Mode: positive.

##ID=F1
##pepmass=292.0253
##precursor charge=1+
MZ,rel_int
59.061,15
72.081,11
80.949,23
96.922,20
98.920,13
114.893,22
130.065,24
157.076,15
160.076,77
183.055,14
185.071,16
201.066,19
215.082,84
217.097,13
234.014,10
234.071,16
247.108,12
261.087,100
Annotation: Fragments with one fitting formula: 72.081 C4H10N+, 59.061 C2H7N2+. It comes off at 0.7 min.

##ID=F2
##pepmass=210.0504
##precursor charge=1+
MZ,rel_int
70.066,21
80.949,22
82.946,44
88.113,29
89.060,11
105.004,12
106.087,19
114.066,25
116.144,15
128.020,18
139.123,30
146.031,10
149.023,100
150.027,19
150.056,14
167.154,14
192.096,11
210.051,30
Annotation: Fragments with one fitting formula: 89.060 C4H9O2+. It comes off at 0.7 min.

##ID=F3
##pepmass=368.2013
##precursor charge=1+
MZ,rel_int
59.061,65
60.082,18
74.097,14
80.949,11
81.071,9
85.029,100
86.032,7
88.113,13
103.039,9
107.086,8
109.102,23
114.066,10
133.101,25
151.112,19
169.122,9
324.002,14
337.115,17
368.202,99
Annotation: Fragments with one fitting formula: 133.101 C10H13+, 109.102 C8H13+, 107.086 C8H11+, 103.039 C4H7O3+, 88.113 C5H14N+, 85.029 C4H5O2+, 81.071 C6H9+, 74.097 C4H12N+, 60.082 C3H10N+, 59.061 C2H7N2+. Often a marker: 85.029 (the acylcarnitine marker); isomers are possible. It comes off at 0.7 min.

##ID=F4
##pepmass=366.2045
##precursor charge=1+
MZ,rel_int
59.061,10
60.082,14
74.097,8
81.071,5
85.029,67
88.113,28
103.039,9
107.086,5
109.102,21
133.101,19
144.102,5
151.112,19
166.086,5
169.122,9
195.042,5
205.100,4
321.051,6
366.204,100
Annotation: Fragments with one fitting formula: 133.101 C10H13+, 109.102 C8H13+, 107.086 C8H11+, 103.039 C4H7O3+, 88.113 C5H14N+, 85.029 C4H5O2+, 81.071 C6H9+, 74.097 C4H12N+, 60.082 C3H10N+, 59.061 C2H7N2+. Often a marker: 85.029 (the acylcarnitine marker); isomers are possible. It comes off at 0.8 min.

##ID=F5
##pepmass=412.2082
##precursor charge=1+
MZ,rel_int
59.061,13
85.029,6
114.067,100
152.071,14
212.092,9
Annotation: Fragments with one fitting formula: 85.029 C4H5O2+, 59.061 C2H7N2+. Formula candidates: C19H30N3O7+ (96% of fragment height). It comes off at 0.8 min.

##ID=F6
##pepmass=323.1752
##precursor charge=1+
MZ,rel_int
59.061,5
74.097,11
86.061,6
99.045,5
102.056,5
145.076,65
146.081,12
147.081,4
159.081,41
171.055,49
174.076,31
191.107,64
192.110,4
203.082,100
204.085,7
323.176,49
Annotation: Best ion formula, uncertain: C20H23N2O2+. It comes off at 0.8 min.
Peak formulas, by exact mass: 59.061 = C2H7N2+; 74.097 = C4H12N+; 86.061 = C4H8NO+; 99.045 = C5H7O2+; 102.056 = C4H8NO2+; 145.076 = C9H9N2+ (C11H14O2 lost); 147.081 = C10H11O+ (C10H12N2O lost); 159.081 = C11H11O+ (C9H12N2O lost); 171.055 = C10H7N2O+ (C10H16O lost); 191.107 = C12H15O2+ (C8H8N2 lost); 203.082 = C11H11N2O2+ (C9H12 lost); 323.176 = precursor

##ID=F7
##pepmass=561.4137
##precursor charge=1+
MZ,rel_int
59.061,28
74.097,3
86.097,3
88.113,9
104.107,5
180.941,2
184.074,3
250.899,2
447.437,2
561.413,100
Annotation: Fragments with one fitting formula: 104.107 C5H14NO+, 88.113 C5H14N+, 86.097 C5H12N+, 74.097 C4H12N+, 59.061 C2H7N2+. Often a marker: 104.107 (choline); isomers are possible. It comes off at 3.0 min.

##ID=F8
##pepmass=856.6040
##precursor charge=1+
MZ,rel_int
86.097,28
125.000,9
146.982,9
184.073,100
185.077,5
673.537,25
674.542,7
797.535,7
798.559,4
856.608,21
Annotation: Best ion formula, uncertain: C45H88NNaO10P+. Likely class: Glycerophospholipids. Another ion of the same compound would help confirm this. It comes off at 4.4 min.
Peak formulas, by exact mass: 86.097 = C5H12N+; 146.982 = C2H5NaO4P+; 797.535 = C42H79NaO10P+ (C3H9N lost); 856.608 = precursor

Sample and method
Organism: Homo sapiens
Preparation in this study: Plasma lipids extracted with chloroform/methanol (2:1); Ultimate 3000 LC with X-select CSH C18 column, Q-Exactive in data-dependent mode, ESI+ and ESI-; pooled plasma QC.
Material: plasma
Extract: chloroform/methanol (2:1)
Project: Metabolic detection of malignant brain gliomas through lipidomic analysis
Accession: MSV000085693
